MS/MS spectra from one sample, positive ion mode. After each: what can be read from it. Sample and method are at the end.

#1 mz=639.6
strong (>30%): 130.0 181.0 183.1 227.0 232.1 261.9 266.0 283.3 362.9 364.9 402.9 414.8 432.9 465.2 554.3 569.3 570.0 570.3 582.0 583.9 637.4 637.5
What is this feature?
Best ion formula, uncertain: C39H75O6+. This scan alone may not settle the call. RT = 10.9 min

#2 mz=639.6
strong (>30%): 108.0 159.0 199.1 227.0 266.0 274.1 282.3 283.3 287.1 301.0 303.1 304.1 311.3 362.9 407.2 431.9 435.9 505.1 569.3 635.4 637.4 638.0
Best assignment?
Best ion formula, uncertain: C39H75O6+. This scan alone may not settle the call. RT = 10.7 min

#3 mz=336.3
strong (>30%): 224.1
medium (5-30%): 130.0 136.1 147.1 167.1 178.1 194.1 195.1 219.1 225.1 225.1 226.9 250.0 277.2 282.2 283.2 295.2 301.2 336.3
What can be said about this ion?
Best ion formula, uncertain: C22H42NO+. Another ion of the same compound would help confirm this. RT = 7.8 min

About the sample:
Species: Cyanobacteria
MS platform: maXis
Preparation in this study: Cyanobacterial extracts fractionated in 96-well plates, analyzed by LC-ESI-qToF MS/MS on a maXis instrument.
Method: LC-ESI-qToF MS/MS, maXis
Project: Cyanobacteria
